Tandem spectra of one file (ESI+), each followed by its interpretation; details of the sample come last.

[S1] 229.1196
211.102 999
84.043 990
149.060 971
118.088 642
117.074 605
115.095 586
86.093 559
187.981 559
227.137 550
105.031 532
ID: Best ion formula, uncertain: C10H17N2O4+. This scan alone may not settle the call. Some main peaks are unassigned, so the spectrum may be mixed. Retention time: 1.6 min.

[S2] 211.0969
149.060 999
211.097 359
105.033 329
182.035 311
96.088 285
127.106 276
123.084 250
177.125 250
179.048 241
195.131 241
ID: Best ion formula, uncertain: C11H15O4+. Some main peaks are unassigned, so the spectrum may be mixed. Retention time: 1.6 min.

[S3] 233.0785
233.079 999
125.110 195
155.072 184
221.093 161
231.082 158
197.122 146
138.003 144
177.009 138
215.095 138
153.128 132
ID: Best ion formula, uncertain: C11H14NaO4+. Another ion of the same compound would help confirm this. Retention time: 1.6 min.

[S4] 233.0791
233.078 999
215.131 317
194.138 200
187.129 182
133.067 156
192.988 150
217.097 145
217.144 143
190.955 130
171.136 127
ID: Best ion formula, uncertain: C11H14NaO4+. Another ion of the same compound would help confirm this. Some main peaks are unassigned, so the spectrum may be mixed. Retention time: 1.7 min.

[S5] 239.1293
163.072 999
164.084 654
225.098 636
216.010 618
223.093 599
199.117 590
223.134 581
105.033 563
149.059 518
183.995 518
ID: Best ion formula, uncertain: C13H19O4+. The call may need more than this one scan. Some main peaks are unassigned, so the spectrum may be mixed. Retention time: 1.7 min.

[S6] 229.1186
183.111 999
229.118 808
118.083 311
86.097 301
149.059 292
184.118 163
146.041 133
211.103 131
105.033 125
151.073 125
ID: Likely formula C10H16N2O4 ([M+H]+, ion C10H17N2O4+). Retention time: 1.8 min.

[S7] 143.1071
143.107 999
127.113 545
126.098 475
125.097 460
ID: Precursor loses H2O to 125.097. Likely formula C8H14O2 ([M+H]+, ion C8H15O2+). Retention time: 1.8 min.

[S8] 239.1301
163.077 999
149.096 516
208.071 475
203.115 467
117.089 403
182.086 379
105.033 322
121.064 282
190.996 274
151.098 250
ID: No confident match or formula. Retention time: 1.9 min.

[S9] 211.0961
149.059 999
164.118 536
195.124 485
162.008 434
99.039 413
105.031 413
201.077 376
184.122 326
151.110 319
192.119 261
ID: Best ion formula, uncertain: C11H15O4+. This scan alone may not settle the call. Some main peaks are unassigned, so the spectrum may be mixed. Retention time: 2.0 min.

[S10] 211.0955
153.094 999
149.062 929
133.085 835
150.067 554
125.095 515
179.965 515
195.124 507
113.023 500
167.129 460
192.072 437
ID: Precursor loses C3H2O3 to 125.095. Low-mass fragments fit 113.023 C5H5O3+. Retention time: 2.0 min.

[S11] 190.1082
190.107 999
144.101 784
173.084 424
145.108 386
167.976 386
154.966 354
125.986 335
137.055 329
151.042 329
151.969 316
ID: Best ion formula, uncertain: C8H16NO4+. This scan alone may not settle the call. Some main peaks are unassigned, so the spectrum may be mixed. Retention time: 2.0 min.

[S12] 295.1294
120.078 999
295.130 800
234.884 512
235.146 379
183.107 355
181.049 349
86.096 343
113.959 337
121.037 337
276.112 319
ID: Likely formula C14H18N2O5 ([M+H]+, ion C14H19N2O5+). Retention time: 2.1 min.

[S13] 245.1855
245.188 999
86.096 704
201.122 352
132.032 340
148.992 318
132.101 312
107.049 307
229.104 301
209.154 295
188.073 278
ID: Low-mass fragments fit 86.096 C5H12N+. Possible markers: 86.096 (leucine or isoleucine immonium). Retention time: 2.1 min.

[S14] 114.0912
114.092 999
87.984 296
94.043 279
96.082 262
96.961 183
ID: Best ion formula, uncertain: C6H12NO+. Retention time: 2.1 min.

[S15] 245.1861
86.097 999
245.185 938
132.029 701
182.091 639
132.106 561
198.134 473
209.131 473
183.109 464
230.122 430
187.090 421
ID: Best ion formula, uncertain: C12H25N2O3+. Some main peaks are unassigned, so the spectrum may be mixed. Retention time: 2.1 min.

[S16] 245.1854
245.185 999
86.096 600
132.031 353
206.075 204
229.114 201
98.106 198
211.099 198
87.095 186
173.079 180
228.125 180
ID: Low-mass fragments fit 86.096 C5H12N+. Possible markers: 86.096 (leucine or isoleucine immonium). Retention time: 2.2 min.

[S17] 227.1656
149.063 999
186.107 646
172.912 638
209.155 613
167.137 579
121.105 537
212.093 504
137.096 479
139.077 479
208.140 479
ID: Precursor loses H2O to 209.155. Best ion formula, uncertain: C13H23O3+. This scan alone may not settle the call. Some main peaks are unassigned, so the spectrum may be mixed. Retention time: 2.2 min.

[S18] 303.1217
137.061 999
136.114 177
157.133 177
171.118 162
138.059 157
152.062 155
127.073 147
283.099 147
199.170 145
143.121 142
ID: Best ion formula, uncertain: C17H19O5+. This scan alone may not settle the call. Some main peaks are unassigned, so the spectrum may be mixed. Retention time: 2.3 min.

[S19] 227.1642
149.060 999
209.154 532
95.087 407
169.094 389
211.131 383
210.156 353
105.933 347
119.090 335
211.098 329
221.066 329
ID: Precursor loses H2O to 209.154. Best ion formula, uncertain: C13H23O3+. Some main peaks are unassigned, so the spectrum may be mixed. Retention time: 2.3 min.

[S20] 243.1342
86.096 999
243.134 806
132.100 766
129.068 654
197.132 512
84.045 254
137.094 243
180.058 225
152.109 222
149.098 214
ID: Assigned ions: 86.096 C5H12N+, 84.045 C4H6NO+. Ion formula C11H19N2O4+; adduct and structure open. Some main peaks are unassigned, so the spectrum may be mixed. Retention time: 2.3 min.

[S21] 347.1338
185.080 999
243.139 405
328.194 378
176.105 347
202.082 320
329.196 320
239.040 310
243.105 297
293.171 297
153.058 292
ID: Precursor loses C6H10O5 to 185.080. Main product ions: 239.040 C7H11O9+, 185.080 C9H13O4+. Best ion formula, uncertain: C15H23O9+. Some main peaks are unassigned, so the spectrum may be mixed. Retention time: 2.3 min.

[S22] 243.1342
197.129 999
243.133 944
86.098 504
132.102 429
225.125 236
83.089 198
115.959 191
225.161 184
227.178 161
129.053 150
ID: Precursor loses CH2O2 to 197.129. Fragments: 197.129 C10H17N2O2+, 132.102 C6H14NO2+. Likely formula C11H18N2O4 ([M+H]+, ion C11H19N2O4+). Retention time: 2.4 min.

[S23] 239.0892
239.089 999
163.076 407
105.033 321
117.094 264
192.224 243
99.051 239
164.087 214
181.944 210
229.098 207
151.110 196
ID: Best ion formula, uncertain: C10H16NaO5+. Another ion of the same compound would help confirm this. Retention time: 2.4 min.

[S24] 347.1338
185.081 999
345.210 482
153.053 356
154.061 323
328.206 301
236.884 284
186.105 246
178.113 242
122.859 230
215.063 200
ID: Precursor loses C6H10O5 to 185.081. Likely formula C15H22O9 ([M+H]+, ion C15H23O9+). Some main peaks are unassigned, so the spectrum may be mixed. Retention time: 2.4 min.

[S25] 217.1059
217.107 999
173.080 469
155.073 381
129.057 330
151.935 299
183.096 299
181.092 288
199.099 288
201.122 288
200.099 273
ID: Best ion formula, uncertain: C9H14N4NaO+. The call may need more than this one scan. Some main peaks are unassigned, so the spectrum may be mixed. Retention time: 2.4 min.

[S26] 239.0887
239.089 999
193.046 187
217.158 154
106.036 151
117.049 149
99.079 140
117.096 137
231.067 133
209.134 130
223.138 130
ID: Precursor loses C2H6O to 193.046. Best ion formula, uncertain: C10H16NaO5+. Another ion of the same compound would help confirm this. Some main peaks are unassigned, so the spectrum may be mixed. Retention time: 2.4 min.

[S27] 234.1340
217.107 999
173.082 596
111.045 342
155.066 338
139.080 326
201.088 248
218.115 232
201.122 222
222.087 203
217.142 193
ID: Precursor loses NH3 to 217.107. Fragments: 217.107 C10H17O5+, 173.082 C8H13O4+, 111.045 C6H7O2+. Ion formula C10H20NO5+; adduct and structure open. Retention time: 2.4 min.

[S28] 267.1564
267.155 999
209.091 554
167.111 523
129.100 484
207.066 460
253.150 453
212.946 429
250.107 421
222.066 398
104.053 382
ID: Not annotated. Retention time: 2.4 min.

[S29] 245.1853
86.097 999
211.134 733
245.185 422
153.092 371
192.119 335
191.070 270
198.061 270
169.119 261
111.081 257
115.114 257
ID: Low-mass fragments fit 111.081 C7H11O+, 86.097 C5H12N+. Possible markers: 86.097 (leucine or isoleucine immonium). Retention time: 2.4 min.

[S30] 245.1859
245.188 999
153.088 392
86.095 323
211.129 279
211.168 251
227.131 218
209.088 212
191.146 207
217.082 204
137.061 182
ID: No confident match or formula. Retention time: 2.5 min.

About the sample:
Species: Homo sapiens
Mass spectrometer: maXis
Sample: clinical group: healthy; material: skin swab; extract: ethanol-water (1:1); method: C18 reverse phase, ESI positive, maXis
Data set: Metabolites of psoriasis vs healthy skin Pilot study
